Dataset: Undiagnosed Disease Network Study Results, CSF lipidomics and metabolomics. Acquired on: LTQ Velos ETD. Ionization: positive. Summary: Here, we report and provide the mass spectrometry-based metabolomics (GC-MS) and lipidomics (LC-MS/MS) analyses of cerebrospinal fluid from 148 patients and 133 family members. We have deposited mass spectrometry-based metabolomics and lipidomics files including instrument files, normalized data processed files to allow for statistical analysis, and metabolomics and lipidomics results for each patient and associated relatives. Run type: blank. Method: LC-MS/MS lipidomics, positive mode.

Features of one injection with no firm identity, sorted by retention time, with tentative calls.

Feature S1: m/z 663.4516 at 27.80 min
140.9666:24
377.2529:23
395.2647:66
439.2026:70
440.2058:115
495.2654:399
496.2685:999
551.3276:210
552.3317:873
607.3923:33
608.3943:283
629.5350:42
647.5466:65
Likely Tris(2,4-di-tert-butylphenyl)phosphate, CC(C)(C)c1ccc(OP(=O)(Oc2ccc(C(C)(C)C)cc2C(C)(C)C)Oc2ccc(C(C)(C)C)cc2C(C)(C)C)c(C(C)(C)C)c1 (C42H63O4P, [M+H]+).

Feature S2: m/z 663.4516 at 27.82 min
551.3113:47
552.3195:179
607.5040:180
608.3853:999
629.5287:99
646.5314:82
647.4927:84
The ion is C42H64O4P+. This scan alone may not settle the call. Much of the strong signal is not assigned to this ion.

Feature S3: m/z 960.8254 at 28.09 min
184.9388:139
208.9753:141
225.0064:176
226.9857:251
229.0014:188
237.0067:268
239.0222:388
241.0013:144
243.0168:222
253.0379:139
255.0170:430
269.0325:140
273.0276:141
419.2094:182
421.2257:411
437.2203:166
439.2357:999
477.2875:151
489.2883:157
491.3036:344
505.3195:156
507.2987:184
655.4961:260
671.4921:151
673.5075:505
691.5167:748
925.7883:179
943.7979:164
Neutral losses: NH3 to 943.7979, H2O + NH3 to 925.7883.

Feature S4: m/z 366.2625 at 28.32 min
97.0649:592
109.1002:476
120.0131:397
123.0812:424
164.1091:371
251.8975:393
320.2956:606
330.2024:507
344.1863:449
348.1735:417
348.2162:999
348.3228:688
Best ion formula, uncertain: C21H36NO4+. This scan alone may not settle the call.

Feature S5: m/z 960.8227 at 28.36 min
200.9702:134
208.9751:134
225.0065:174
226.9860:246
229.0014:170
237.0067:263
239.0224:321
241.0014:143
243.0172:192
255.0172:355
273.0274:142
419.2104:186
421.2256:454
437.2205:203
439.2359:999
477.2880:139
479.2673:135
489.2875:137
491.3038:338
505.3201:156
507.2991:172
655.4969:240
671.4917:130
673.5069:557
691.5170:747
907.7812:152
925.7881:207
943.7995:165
Neutral losses: NH3 to 943.7995, H2O + NH3 to 925.7881.

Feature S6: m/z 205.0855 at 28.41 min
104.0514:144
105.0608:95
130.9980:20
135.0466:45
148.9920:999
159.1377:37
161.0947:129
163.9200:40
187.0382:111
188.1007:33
The ion is C12H13O3+. This scan alone may not settle the call. Much of the strong signal is not assigned to this ion.

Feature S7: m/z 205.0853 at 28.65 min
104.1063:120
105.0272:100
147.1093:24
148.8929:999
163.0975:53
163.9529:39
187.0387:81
Best ion formula, uncertain: C12H13O3+. This scan alone may not settle the call. Much of the strong signal is not assigned to this ion.

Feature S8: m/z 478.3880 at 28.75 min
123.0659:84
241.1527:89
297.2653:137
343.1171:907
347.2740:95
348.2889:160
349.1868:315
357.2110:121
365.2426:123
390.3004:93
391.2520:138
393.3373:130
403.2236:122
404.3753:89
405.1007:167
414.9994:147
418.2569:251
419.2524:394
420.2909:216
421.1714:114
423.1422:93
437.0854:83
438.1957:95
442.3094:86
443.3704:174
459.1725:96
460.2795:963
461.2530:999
Best ion formula, uncertain: C29H52NO4+. This scan alone may not settle the call. Much of the strong signal is not assigned to this ion.

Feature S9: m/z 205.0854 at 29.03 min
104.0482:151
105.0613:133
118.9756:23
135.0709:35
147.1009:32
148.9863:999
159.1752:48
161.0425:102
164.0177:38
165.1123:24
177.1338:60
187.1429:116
Best ion formula, uncertain: C12H13O3+. This scan alone may not settle the call. Much of the strong signal is not assigned to this ion.

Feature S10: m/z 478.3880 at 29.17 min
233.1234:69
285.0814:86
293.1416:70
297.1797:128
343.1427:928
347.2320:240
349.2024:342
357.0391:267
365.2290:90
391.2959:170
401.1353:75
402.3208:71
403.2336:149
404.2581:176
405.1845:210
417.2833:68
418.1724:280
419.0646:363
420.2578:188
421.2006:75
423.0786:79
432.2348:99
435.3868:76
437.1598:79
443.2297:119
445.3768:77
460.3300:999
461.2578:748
Best ion formula, uncertain: C29H52NO4+. This scan alone may not settle the call. Much of the strong signal is not assigned to this ion.

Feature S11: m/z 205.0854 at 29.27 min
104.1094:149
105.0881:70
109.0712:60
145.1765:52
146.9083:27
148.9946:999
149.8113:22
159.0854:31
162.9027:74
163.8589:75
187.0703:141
Best ion formula, uncertain: C12H13O3+. This scan alone may not settle the call. Much of the strong signal is not assigned to this ion.

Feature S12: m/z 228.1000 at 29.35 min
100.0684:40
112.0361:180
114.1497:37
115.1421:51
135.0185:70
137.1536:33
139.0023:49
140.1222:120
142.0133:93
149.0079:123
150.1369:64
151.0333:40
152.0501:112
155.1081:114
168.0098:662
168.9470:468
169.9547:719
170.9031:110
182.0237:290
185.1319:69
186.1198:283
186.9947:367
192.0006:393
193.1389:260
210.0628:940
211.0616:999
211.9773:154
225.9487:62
By mass alone: 155.1081 C9H15O2+.

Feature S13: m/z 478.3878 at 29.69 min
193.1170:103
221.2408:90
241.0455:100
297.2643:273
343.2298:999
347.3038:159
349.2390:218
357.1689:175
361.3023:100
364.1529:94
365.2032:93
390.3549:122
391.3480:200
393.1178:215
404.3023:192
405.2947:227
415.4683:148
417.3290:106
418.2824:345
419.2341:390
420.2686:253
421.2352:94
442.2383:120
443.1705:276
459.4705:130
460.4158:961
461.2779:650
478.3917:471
Best ion formula, uncertain: C29H52NO4+. This scan alone may not settle the call. Much of the strong signal is not assigned to this ion.

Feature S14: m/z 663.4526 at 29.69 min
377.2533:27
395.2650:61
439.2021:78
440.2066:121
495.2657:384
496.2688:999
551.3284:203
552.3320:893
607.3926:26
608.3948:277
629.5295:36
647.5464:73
The ion is C42H64O4P+.

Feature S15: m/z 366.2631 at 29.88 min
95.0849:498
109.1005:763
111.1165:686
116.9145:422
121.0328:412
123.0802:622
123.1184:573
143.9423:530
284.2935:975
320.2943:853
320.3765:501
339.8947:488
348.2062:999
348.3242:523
Best ion formula, uncertain: C21H36NO4+. This scan alone may not settle the call.
